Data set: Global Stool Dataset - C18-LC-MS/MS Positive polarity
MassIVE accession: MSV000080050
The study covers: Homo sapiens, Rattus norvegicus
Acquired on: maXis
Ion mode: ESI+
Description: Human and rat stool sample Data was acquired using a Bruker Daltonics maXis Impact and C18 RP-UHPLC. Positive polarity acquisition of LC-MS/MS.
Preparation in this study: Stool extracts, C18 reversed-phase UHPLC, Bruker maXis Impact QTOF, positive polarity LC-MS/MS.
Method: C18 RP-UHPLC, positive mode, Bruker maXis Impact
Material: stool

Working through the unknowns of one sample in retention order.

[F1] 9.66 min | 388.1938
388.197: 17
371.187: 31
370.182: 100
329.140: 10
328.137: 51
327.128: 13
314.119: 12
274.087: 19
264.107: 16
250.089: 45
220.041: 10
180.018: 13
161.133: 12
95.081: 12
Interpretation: Tentative composition C22H30NO3S+.
Peak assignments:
  161.133: C12H17+
  220.041: C11H10NO2S+
  250.089: C13H16NO2S+
  274.087: C15H16NO2S+
  314.119: C18H20NO2S+
  327.128: C19H21NO2S+•
  328.137: C19H22NO2S+
  370.182: C22H28NO2S+
  388.197: C22H30NO3S+ (precursor)

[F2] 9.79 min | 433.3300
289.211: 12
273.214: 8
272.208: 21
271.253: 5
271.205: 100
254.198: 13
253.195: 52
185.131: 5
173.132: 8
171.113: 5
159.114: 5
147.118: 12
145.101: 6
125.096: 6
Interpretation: [M+H]+ of C27H44O4; a weak lead is Gitogenin, CC1CCC2(OC1)OC1CC3C4CCC5CC(O)C(O)CC5(C)C4CCC3(C)C1C2C or something close to it.

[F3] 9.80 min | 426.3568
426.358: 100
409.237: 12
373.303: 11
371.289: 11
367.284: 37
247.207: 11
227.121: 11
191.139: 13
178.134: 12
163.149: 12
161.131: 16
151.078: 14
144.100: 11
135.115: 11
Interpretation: Tentative composition C25H48NO4+.

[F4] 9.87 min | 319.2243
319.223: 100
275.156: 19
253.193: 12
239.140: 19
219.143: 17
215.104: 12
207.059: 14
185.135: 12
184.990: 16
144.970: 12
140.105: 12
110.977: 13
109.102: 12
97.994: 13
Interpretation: Ion formula C18H32NaO3+; adduct and structure open. Another ion of the same compound would help confirm this. Some main peaks are unassigned, so the spectrum may be mixed.

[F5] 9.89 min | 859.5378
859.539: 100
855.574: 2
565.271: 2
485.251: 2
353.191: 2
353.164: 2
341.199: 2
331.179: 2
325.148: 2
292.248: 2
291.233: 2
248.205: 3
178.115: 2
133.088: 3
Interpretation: Tentative composition C43H80NaO15+. Another ion of the same compound would help confirm this.

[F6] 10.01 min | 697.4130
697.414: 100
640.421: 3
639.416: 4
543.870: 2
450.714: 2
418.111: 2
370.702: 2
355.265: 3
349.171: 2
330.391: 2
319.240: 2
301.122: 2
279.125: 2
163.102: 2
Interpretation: Ion formula C35H62NaO12+; adduct and structure open. Another ion of the same compound would help confirm this.

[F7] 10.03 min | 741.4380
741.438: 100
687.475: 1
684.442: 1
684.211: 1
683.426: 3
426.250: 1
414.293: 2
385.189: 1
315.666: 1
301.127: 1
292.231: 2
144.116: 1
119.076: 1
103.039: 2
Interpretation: Tentative composition C37H66NaO13+. Another ion of the same compound would help confirm this.

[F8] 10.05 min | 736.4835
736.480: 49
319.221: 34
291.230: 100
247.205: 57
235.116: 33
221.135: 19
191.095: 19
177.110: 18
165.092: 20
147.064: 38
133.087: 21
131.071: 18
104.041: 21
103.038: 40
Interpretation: Tentative composition C37H70NO13+.
Peak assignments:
  103.038: C4H7O3+
  147.064: C6H11O4+
  191.095: C11H13NO2+•
  235.116: C10H19O6+
  247.205: C17H27O+
  291.230: C19H31O2+
  736.480: C37H70NO13+ (precursor)

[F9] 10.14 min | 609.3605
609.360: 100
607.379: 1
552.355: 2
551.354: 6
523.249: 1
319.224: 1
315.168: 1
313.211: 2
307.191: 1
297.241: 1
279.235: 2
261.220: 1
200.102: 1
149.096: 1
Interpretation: C31H54NaO10+; most likely C31H54O10 as [M+Na]+. No structure assigned. Another ion of the same compound would help confirm this.
Peak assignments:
  149.096: C10H13O+
  307.191: C18H27O4+
  313.211: C19H30NaO2+
  523.249: C25H40NaO10+
  609.360: C31H54NaO10+ (precursor)

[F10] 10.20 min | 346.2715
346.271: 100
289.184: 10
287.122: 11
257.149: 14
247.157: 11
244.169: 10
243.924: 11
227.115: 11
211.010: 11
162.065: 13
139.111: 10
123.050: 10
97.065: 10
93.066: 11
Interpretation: Tentative composition C22H36NO2+. A better scan would help confirm this.

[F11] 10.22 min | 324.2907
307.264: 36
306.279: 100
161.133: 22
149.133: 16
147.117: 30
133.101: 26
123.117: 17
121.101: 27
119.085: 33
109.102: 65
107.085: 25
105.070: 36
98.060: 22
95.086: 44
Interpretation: A weak lead: NAE 18:2, C20H37NO2, [M+H]+.
Peak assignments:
  95.086: C7H11+
  98.060: C5H8NO+
  105.070: C8H9+
  107.085: C8H11+
  109.102: C8H13+
  119.085: C9H11+
  121.101: C9H13+
  123.117: C9H15+
  133.101: C10H13+
  147.117: C11H15+
  149.133: C11H17+
  161.133: C12H17+
  306.279: C20H36NO+
  307.264: C20H35O2+

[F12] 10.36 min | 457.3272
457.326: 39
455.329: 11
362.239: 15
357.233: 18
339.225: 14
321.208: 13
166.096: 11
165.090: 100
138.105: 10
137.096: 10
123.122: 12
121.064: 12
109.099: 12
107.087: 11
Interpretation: Tentative composition C29H45O4+. A better scan would help confirm this.

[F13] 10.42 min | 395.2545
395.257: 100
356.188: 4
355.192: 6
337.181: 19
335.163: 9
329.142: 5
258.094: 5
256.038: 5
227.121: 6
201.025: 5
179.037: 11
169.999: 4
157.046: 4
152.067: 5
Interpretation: Tentative composition C24H36NaO3+. Another ion of the same compound would help confirm this.

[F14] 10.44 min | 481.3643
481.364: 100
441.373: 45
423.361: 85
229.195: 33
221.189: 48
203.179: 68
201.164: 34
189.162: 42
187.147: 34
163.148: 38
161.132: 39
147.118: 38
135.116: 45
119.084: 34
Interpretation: C30H50NaO3+; most likely C30H50O3 as [M+Na]+. No structure assigned.
Peak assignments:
  119.084: C9H11+
  135.116: C10H15+
  161.132: C12H17+
  163.148: C12H19+
  187.147: C14H19+
  201.164: C15H21+
  203.179: C15H23+
  221.189: C15H25O+
  229.195: C17H25+
  441.373: C30H49O2+
  481.364: C30H50NaO3+ (precursor)

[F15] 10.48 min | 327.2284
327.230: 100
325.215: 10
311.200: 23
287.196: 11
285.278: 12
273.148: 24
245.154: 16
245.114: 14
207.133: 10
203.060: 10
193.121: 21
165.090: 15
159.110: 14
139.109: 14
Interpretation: Tentative composition C20H32NaO2+.
